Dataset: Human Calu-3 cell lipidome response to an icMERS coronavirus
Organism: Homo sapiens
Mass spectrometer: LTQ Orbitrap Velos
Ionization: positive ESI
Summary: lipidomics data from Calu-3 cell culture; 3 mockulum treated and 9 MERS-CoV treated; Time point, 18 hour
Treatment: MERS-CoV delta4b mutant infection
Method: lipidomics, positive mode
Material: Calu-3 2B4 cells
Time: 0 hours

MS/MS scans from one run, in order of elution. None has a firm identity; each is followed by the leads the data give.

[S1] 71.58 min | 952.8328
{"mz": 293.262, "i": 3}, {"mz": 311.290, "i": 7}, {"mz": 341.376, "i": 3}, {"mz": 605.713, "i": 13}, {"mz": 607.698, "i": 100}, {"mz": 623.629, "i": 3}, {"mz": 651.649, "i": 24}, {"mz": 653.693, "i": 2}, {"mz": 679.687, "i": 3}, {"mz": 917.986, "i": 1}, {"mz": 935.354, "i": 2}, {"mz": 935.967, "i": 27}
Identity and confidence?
Ion formula probably C61H110NO6+. A better scan would help confirm this.

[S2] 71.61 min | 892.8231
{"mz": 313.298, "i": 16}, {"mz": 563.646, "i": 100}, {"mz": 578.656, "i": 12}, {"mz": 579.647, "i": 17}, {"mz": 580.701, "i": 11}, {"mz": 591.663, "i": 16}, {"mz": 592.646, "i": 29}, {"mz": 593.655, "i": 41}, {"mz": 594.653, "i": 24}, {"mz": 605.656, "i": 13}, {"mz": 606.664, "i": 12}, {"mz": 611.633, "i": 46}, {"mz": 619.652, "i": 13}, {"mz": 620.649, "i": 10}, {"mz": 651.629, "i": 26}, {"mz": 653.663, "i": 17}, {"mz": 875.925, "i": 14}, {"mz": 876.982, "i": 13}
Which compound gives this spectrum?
Ion formula probably C56H108NO6+. The selected precursor is its M+2 isotope peak.

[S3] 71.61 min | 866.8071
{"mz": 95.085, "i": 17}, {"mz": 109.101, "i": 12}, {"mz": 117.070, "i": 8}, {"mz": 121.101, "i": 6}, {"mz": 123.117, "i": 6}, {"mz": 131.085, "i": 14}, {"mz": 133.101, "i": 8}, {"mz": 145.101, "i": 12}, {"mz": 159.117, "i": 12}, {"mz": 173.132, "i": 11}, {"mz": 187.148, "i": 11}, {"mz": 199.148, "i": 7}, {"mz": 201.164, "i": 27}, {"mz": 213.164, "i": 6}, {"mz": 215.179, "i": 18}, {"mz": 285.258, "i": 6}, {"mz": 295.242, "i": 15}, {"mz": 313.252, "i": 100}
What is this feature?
Fragments with one fitting formula: 173.132 C13H17+, 159.117 C12H15+, 145.101 C11H13+, 133.101 C10H13+, 131.085 C10H11+, 123.117 C9H15+, 121.101 C9H13+, 117.070 C9H9+, 109.101 C8H13+, 95.085 C7H11+.

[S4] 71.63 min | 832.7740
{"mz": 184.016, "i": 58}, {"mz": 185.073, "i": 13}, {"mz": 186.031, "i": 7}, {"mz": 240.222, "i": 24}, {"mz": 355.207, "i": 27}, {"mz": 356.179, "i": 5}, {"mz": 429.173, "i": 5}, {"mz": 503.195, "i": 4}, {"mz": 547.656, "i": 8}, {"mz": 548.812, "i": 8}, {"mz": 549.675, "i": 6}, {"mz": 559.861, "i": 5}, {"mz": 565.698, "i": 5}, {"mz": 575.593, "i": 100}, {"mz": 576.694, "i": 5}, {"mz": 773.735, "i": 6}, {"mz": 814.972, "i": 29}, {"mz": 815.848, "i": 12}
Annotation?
Ion formula probably C53H102NO5+.

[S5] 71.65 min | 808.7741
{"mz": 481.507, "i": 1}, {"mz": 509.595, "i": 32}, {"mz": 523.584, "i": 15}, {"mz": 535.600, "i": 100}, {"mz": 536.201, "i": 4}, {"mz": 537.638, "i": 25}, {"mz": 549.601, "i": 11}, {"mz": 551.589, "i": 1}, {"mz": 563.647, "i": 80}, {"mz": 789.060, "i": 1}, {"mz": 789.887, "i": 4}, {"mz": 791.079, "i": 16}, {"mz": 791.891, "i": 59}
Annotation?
Ion formula probably C51H102NO5+.

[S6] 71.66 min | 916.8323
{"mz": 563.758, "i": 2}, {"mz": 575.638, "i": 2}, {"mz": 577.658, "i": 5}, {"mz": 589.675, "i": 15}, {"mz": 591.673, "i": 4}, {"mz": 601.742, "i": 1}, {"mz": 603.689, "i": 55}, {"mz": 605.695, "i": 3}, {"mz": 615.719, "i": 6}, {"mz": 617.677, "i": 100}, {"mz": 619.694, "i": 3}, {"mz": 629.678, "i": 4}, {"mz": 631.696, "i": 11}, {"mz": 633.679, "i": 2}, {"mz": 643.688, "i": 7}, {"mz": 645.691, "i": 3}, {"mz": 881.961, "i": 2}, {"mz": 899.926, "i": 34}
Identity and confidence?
Ion formula probably C58H110NO6+. A better scan would help confirm this.

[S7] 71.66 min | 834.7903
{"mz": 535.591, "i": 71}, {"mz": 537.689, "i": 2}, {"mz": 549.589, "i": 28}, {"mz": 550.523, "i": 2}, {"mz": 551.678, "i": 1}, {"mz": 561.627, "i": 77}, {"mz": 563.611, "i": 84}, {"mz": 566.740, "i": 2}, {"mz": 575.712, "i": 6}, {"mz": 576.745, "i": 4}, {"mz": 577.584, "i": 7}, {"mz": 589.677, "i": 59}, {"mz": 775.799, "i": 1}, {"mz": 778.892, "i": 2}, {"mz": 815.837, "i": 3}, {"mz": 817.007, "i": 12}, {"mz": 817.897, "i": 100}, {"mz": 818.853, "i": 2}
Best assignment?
Ion formula probably C53H104NO5+.

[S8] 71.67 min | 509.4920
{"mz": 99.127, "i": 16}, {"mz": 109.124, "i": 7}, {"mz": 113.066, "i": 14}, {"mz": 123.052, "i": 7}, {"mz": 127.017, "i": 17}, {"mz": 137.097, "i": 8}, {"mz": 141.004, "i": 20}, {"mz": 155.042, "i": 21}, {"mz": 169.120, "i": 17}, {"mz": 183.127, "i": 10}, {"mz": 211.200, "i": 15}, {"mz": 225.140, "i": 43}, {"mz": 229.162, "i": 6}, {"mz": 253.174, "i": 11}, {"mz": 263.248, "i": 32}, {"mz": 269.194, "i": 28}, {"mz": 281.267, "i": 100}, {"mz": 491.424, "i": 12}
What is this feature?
Ion formula probably C33H65O3+. A better scan would help confirm this. Much of the strong signal is not assigned to this ion.

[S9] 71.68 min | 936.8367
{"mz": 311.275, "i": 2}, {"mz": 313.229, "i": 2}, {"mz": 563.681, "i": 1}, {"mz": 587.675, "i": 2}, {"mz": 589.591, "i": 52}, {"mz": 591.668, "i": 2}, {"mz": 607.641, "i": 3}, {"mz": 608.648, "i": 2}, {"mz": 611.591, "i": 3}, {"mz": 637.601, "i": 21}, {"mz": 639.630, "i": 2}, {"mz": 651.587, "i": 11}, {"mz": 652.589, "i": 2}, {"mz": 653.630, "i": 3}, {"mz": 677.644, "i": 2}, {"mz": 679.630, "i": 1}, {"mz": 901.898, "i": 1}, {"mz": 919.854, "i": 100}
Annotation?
Ion formula probably C61H110NO5+. A better scan would help confirm this.

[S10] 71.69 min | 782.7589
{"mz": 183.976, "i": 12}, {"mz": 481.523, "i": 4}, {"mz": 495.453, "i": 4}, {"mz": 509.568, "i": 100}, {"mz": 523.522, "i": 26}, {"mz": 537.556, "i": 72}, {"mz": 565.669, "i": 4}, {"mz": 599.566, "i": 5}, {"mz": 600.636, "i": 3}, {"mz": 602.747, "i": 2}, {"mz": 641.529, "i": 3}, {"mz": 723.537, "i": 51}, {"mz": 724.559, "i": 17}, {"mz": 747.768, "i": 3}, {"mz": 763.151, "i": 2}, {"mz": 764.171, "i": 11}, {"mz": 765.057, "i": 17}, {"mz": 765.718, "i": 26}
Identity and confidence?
Ion formula probably C49H100NO5+.

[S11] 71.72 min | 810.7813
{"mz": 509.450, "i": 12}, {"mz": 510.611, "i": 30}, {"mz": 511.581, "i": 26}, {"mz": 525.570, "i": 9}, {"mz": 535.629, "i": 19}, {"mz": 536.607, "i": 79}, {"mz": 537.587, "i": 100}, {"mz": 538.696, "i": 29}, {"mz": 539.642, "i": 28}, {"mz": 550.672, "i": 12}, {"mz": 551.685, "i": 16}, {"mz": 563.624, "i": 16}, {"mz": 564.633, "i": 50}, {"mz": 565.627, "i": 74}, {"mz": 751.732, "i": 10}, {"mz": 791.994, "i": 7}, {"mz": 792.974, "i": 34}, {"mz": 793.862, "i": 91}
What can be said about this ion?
Ion formula probably C51H102NO5+. The selected precursor is its M+2 isotope peak.

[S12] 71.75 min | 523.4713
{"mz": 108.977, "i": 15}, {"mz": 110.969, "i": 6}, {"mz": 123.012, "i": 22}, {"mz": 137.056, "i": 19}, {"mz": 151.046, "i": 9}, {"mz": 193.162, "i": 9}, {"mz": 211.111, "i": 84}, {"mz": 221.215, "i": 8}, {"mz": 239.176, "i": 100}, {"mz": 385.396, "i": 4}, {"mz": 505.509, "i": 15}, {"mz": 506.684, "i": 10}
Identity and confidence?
The ion is C33H63O4+. A better scan would help confirm this.

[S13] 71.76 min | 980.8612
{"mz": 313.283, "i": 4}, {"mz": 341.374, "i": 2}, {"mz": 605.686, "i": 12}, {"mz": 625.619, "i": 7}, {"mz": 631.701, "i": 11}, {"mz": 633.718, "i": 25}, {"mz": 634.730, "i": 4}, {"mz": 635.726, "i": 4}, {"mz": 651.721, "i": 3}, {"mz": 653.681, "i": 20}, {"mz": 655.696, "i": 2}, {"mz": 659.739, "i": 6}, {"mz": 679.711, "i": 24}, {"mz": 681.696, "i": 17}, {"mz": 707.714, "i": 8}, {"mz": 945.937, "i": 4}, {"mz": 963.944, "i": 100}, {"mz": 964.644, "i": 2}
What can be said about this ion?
Ion formula probably C63H114NO6+. A better scan would help confirm this.

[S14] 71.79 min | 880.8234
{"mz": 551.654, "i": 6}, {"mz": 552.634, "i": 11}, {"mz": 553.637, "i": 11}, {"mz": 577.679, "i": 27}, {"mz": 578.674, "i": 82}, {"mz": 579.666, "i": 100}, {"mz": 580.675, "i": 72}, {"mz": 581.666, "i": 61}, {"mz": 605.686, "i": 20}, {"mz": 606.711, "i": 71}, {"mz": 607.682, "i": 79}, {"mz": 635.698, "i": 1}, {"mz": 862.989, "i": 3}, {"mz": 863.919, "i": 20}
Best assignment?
Ion formula probably C55H108NO6+. The selected precursor is its M+2 isotope peak.

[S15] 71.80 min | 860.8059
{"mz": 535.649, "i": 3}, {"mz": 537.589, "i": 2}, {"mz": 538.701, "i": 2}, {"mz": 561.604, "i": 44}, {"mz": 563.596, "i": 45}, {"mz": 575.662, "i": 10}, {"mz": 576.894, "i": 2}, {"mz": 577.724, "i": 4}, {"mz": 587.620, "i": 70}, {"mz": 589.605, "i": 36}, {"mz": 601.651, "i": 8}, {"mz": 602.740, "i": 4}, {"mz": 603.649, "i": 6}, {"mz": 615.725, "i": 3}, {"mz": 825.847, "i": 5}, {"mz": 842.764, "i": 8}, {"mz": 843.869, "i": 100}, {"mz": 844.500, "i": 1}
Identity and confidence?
Ion formula probably C55H106NO5+. A better scan would help confirm this.
